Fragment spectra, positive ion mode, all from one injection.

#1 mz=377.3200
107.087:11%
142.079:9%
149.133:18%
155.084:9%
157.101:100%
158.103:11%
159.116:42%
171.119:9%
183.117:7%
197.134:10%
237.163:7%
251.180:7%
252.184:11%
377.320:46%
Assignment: Composition C28H41+; not identified further. A better scan would help confirm this. Elutes at 8.1 min.

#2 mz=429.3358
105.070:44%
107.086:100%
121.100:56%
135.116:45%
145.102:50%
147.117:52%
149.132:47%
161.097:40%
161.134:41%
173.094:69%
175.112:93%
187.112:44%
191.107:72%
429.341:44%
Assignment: Ion C28H45O3+, likely [M+H]+ of C28H44O3; structure open. Likely class: Steroids and steroid derivatives. Elutes at 8.1 min.
Candidates for C28H44O3 [M+H]+, with the chance of each: Ergosterol peroxide, CC(C)C(C)C=CC(C)C1CCC2C1(C)CCC1C23C=CC2(CC(O)CCC12C)OO3 0.29; CC(C)CC=CC(C)C1CCC2C1(C)CCC1C23C=CC2(CC(C)(O)CCC12C)OO3 0.09; CC(C)C(C)C=CC(C)C1CCC2(C)C1CCC1C3(C)CCC(O)CC34C=CC12OO4 0.04; none of these 0.58

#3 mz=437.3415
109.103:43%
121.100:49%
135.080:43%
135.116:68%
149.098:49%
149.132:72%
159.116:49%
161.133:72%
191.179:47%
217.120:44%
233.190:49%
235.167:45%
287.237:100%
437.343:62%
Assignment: Composition C30H45O2+; not identified further. Elutes at 8.1 min.

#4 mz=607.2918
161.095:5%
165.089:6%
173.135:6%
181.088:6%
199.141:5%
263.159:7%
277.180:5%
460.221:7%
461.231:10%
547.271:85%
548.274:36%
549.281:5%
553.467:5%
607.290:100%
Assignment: Mass differences fit C2H4O2 to 547.271. Ion formula probably C36H39N4O5+. A better scan would help confirm this. Elutes at 8.3 min.

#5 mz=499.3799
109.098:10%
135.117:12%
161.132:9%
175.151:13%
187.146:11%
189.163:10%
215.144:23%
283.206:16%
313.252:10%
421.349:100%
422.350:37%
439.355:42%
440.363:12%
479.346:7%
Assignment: Composition C32H51O4+; not identified further. Elutes at 8.3 min.

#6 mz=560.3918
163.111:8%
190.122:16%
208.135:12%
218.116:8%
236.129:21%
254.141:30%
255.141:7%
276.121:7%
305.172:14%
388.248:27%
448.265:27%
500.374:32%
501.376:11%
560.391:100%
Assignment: Ion C31H55NNaO6+, likely [M+Na]+ of C31H55NO6; structure open. Elutes at 8.3 min.

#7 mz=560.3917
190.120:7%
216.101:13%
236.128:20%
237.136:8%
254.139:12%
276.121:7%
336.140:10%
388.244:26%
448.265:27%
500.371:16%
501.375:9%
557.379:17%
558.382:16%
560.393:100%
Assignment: Mass differences fit C2H4O2 to 500.371. Ion C31H55NNaO6+, likely [M+Na]+ of C31H55NO6; structure open. Elutes at 8.4 min.

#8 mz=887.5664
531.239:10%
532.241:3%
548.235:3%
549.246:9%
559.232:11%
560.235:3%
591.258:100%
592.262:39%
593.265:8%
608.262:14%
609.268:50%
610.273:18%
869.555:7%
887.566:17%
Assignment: Ion formula probably C55H75N4O6+. This ion alone may not settle the call. Elutes at 8.4 min.

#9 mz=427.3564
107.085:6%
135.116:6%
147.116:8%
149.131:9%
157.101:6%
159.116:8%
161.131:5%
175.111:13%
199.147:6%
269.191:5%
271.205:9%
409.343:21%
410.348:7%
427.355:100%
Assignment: Composition C29H47O2+; not identified further. A better scan would help confirm this. Elutes at 8.4 min.

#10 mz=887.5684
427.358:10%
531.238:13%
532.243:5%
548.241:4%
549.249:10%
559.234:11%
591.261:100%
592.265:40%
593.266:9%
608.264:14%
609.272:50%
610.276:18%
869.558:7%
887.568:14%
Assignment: Ion formula probably C55H75N4O6+. This ion alone may not settle the call. Elutes at 8.5 min.

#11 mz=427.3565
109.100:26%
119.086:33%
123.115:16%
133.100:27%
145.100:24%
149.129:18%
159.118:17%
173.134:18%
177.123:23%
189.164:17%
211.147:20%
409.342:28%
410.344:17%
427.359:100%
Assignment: Peaks explained: 211.147 C16H19+, 189.164 C14H21+, 119.086 C9H11+. Composition C29H47O2+; not identified further. Elutes at 8.5 min.

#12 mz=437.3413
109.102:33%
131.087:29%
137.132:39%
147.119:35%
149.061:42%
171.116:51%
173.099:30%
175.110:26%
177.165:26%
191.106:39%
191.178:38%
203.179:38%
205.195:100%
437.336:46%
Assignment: Fragments: 205.195 C15H25+, 191.106 C12H15O2+, 171.116 C13H15+. Composition C30H45O2+; not identified further. Elutes at 8.6 min.

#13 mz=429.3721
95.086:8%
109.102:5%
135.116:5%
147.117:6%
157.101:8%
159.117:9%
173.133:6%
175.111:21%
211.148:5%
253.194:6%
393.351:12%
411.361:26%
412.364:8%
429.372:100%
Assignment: Mass differences fit H2O to 411.361, 2 H2O to 393.351. Assigned ions: 411.361 C29H47O+, 393.351 C29H45+, 175.111 C12H15O+, 159.117 C12H15+, 157.101 C12H13+, 95.086 C7H11+. [M+H]+ of C29H48O2; a weak lead is CCC(CCC(C)C1CCC2C3C(=O)C=C4CC(O)CCC4(C)C3CCC12C)C(C)C or something close to it. Elutes at 8.6 min.
Candidates for C29H48O2 [M+H]+, with the chance of each: CCC(CCC(C)C1CCC2C3C(=O)C=C4CC(O)CCC4(C)C3CCC12C)C(C)C 0.24; 6alpha-hydroxystigmast-4-en-3-one, CCC(CCC(C)C1CCC2C3CC(O)C4=CC(=O)CCC4(C)C3CCC12C)C(C)C 0.10; CCC(CCC(C)C1CCC2C3C(C=O)=C4CC(O)CCC4(C)C3CCC12C)C(C)C 0.05; none of these 0.61

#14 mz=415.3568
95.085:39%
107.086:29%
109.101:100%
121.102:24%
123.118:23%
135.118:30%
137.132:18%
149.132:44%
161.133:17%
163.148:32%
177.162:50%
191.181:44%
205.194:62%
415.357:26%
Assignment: Fragments: 205.194 C15H25+, 163.148 C12H19+, 149.132 C11H17+, 135.118 C10H15+, 109.101 C8H13+, 95.085 C7H11+. Ion C28H47O2+, likely [M+H]+ of C28H46O2; structure open. Elutes at 8.6 min.

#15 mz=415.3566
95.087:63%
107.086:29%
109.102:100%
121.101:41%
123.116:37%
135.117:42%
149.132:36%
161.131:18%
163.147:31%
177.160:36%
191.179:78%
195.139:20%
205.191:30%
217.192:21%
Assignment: Ion C28H47O2+, likely [M+H]+ of C28H46O2; structure open. Elutes at 8.6 min.

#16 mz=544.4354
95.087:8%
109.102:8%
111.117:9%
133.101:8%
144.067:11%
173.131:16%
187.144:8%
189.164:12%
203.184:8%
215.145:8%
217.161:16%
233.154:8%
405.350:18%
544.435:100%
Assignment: Ion formula probably C34H58NO4+. Elutes at 8.7 min.

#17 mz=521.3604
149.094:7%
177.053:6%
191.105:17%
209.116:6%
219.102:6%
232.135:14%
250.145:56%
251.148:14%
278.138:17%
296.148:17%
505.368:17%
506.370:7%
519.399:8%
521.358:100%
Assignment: Composition C32H50NaO4+; not identified further. A better scan would help confirm this. Elutes at 8.7 min.

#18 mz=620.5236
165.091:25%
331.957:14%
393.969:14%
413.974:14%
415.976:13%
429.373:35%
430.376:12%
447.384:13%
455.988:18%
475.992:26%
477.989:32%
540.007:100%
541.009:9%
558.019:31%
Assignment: Fragments: 447.384 C29H51O3+, 429.373 C29H49O2+, 165.091 C10H13O2+. Ion formula probably C38H70NO5+. Much of the strong signal is not assigned to this ion. Elutes at 8.9 min.

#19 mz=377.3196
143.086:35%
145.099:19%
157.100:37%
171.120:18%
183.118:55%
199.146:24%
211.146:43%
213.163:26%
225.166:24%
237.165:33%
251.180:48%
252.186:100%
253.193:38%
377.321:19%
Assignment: Ion formula probably C28H41+. A better scan would help confirm this. Elutes at 8.9 min.

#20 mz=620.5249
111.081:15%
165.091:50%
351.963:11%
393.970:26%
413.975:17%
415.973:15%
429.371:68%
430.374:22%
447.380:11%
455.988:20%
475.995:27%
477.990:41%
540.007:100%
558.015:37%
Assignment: Ion formula probably C38H70NO5+. Much of the strong signal is not assigned to this ion. Elutes at 9.0 min.

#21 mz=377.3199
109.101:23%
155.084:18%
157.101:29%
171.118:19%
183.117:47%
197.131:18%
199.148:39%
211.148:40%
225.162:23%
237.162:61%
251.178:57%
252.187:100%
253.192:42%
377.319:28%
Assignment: Main product ions: 251.178 C19H23+, 183.117 C14H15+. Ion formula probably C28H41+. Elutes at 9.0 min.
Candidates, with the chance of each: CC(C)C(C)C=CC(C)C1CC=C2C3=C(CCC21C)C1(C)CCC(O)CC1=CC3 as [M+H-H2O]+ 0.08; CC(C)C(C)C=CC(C)C1CCC2C3=CC=C4C=CCCC4(C)C3=CCC21C as [M+H]+ 0.07; none of these 0.85

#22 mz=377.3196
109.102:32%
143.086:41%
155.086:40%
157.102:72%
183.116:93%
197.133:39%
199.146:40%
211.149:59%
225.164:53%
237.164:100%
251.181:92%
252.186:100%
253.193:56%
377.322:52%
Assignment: Ion formula probably C28H41+. Elutes at 9.0 min.
Candidates, with the chance of each: CC(C)C(C)C=CC(C)C1CC=C2C3=C(CCC21C)C1(C)CCC(O)CC1=CC3 as [M+H-H2O]+ 0.08; CC(C)C(C)C=CC(C)C1CCC2C3=CC=C4C=CCCC4(C)C3=CCC21C as [M+H]+ 0.07; none of these 0.85

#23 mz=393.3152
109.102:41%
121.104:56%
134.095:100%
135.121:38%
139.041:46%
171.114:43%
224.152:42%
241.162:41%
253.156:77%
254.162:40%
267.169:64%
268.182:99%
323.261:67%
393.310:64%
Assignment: No annotation. Elutes at 9.0 min.

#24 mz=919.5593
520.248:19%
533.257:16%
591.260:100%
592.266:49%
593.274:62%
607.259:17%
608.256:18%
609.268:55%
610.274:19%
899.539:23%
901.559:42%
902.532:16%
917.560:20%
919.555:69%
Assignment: Mass differences fit NH3 to 902.532. Peaks explained: 609.268 C35H37N4O6+, 593.274 C35H37N4O5+, 591.260 C35H35N4O5+. Ion formula probably C55H75N4O8+. Elutes at 9.1 min.

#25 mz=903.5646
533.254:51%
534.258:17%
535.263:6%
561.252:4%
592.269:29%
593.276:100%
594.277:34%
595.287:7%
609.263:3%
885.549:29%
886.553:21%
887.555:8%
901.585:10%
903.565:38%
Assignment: Assigned ions: 885.549 C55H73N4O6+, 593.276 C35H37N4O5+, 592.269 C37H38NO6+. Ion formula probably C55H75N4O7+. Elutes at 9.2 min.

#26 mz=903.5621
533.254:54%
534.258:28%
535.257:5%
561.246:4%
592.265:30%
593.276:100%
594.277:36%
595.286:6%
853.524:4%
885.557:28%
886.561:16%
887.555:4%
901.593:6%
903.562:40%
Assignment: Ion formula probably C55H75N4O7+. Elutes at 9.2 min.

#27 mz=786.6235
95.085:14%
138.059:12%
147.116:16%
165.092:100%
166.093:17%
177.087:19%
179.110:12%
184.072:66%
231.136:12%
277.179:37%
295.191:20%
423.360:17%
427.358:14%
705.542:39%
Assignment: Small ions: 165.092 C10H13O2+, 95.085 C7H11+. Elutes at 9.2 min.

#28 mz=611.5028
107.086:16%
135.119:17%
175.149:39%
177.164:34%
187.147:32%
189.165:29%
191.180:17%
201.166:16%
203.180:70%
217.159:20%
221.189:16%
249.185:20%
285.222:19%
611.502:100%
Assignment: Composition C40H67O4+; not identified further. A better scan would help confirm this. Elutes at 9.3 min.

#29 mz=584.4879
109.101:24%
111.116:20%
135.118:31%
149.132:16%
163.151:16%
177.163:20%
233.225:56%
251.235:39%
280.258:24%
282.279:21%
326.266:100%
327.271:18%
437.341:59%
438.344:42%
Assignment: Composition C34H66NO6+; not identified further. A better scan would help confirm this. Elutes at 9.3 min.

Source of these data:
Organism: Atta texana
Mass spectrometer: maXis
Setting: trash location TB
Extract: dichloromethane-methanol (2:1)
Method: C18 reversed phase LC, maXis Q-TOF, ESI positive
Material: ant trash material
Study: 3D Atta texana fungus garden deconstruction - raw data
